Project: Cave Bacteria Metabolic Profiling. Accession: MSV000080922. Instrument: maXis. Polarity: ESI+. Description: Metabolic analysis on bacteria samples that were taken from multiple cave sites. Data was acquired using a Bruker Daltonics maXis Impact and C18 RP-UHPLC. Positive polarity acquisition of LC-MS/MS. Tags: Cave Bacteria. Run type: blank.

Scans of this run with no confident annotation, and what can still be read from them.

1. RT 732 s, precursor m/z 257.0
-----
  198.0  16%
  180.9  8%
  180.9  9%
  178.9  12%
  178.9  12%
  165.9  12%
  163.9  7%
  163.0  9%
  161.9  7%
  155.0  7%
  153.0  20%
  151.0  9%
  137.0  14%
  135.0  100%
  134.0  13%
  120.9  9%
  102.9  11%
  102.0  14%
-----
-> Likely inorganic or metal-containing ion. A better scan would help confirm this. Estimated probability 0.76.

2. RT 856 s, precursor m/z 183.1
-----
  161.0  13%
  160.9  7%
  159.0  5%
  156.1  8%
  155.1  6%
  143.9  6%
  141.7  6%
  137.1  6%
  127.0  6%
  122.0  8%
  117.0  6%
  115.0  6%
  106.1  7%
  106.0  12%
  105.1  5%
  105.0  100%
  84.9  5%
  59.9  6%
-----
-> Tentatively Benzophenone, O=C(c1ccccc1)c1ccccc1 (C13H10O, [M+H]+). Likely class: Benzene and substituted derivatives. A better scan would help confirm this. Estimated probability 0.68.
Possible structures for C13H10O [M+H]+ (probability): Benzophenone, O=C(c1ccccc1)c1ccccc1 (68%); 1-phenylhepta-3,5-diyn-1-one, CC#CC#CCC(=O)c1ccccc1 (6%); 2-cyclopenta-2,4-dien-1-ylidene-1-phenylethanone, O=C(C=C1C=CC=C1)c1ccccc1 (4%); C=C1C=CC=C1C(=O)c1ccccc1 (in silico) (3%); other (19%)

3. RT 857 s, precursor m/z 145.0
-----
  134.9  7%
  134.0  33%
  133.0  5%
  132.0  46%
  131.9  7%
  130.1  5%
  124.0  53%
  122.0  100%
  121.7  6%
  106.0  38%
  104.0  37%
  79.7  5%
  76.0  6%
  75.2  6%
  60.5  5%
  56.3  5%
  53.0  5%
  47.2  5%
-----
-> Ion formula probably C5H2N2NaS+. The call may need more than this one scan.

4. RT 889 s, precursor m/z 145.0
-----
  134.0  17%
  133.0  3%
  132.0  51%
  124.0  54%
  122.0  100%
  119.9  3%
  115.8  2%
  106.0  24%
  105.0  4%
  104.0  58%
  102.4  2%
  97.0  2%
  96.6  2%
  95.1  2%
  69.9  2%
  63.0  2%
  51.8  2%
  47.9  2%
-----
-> Ion formula probably C5H2N2NaS+. The call may need more than this one scan.

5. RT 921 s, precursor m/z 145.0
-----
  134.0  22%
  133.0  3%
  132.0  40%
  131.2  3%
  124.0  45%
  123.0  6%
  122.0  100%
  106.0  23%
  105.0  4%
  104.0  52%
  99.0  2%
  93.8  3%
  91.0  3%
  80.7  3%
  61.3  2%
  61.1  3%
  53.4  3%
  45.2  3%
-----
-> Ion formula probably C5H2N2NaS+. The call may need more than this one scan.

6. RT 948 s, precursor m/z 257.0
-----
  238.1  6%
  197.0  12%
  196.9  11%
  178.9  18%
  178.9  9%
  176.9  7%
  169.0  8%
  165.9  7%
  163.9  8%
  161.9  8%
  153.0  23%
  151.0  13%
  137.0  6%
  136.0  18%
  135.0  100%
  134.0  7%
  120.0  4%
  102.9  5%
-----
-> Likely inorganic or metal-containing ion. A better scan would help confirm this. Estimated probability 0.71.

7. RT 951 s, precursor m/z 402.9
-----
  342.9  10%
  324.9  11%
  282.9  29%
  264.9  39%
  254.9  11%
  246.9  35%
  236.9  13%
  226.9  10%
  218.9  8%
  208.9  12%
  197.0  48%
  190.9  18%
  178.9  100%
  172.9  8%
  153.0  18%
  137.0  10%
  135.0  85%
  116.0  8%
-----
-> Likely inorganic or metal-containing ion. A better scan would help confirm this. Estimated probability 0.76.

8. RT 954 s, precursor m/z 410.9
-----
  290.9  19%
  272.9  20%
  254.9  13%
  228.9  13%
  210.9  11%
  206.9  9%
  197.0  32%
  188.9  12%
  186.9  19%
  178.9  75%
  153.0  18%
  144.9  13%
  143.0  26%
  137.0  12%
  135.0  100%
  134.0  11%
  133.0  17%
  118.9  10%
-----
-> Likely inorganic or metal-containing ion. A better scan would help confirm this. Estimated probability 0.75.

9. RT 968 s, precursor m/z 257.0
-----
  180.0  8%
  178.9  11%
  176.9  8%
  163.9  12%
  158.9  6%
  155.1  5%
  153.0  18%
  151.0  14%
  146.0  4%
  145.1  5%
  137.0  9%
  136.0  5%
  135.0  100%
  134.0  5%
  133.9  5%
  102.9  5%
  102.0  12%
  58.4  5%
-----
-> Likely inorganic or metal-containing ion. A better scan would help confirm this. Estimated probability 0.76.

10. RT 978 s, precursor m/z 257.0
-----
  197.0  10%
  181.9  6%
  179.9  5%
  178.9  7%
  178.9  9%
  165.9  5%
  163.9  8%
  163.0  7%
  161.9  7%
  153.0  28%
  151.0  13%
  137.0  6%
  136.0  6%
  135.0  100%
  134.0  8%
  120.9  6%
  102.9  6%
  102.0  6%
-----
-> Likely inorganic or metal-containing ion. A better scan would help confirm this. Estimated probability 0.66.

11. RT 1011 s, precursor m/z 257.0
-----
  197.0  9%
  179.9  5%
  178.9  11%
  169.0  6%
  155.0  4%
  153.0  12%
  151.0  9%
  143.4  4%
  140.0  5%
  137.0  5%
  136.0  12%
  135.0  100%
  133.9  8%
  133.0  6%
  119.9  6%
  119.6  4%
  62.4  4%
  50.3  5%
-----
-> Likely inorganic or metal-containing ion. A better scan would help confirm this. Estimated probability 0.69.

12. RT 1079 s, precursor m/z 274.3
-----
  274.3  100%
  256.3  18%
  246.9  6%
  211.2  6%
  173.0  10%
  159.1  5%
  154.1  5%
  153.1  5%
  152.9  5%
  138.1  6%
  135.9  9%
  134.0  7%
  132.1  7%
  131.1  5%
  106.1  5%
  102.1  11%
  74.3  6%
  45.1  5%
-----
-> Ion formula probably C16H36NO2+. A better scan would help confirm this.

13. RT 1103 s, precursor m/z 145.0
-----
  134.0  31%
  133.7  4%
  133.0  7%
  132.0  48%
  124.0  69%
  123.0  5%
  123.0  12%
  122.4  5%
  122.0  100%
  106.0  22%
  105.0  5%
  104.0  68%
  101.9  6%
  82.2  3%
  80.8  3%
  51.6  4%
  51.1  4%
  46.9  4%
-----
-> Likely inorganic or metal-containing ion. A better scan would help confirm this. Estimated probability 0.50.

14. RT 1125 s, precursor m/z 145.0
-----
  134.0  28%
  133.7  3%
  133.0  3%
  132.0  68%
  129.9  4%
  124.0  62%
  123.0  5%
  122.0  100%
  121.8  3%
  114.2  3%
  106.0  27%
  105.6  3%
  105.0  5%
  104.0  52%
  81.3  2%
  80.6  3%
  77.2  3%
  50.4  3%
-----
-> Ion formula probably C5H2N2NaS+. The call may need more than this one scan.

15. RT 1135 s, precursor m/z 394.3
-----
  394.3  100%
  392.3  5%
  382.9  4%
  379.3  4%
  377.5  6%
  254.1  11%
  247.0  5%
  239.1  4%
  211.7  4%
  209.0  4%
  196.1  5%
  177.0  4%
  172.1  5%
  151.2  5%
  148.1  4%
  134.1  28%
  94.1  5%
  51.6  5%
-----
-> Ion formula probably C28H44N+. A better scan would help confirm this.

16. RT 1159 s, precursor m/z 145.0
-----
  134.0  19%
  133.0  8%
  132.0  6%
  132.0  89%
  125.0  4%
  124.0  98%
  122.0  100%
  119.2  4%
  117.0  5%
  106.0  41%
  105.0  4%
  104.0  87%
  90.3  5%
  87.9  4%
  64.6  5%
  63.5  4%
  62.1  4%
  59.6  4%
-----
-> Ion formula probably C5H2N2NaS+. The call may need more than this one scan.

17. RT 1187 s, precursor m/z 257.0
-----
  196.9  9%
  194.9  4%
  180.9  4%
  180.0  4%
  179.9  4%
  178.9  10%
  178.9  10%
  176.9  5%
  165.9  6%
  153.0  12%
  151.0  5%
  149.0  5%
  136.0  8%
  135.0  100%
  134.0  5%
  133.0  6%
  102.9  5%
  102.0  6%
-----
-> Likely inorganic or metal-containing ion. A better scan would help confirm this. Estimated probability 0.78.

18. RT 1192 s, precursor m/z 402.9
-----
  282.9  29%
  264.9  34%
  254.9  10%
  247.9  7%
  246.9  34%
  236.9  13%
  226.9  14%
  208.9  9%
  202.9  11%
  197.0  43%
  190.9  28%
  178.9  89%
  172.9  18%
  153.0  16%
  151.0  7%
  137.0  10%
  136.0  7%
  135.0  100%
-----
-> Likely inorganic or metal-containing ion. A better scan would help confirm this. Estimated probability 0.77.

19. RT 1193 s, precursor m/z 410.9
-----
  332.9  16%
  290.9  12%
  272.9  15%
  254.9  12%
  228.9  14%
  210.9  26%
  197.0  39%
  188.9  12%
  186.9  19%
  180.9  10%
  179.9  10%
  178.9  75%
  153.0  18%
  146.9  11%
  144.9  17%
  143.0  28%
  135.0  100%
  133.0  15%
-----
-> Likely inorganic or metal-containing ion. A better scan would help confirm this. Estimated probability 0.77.
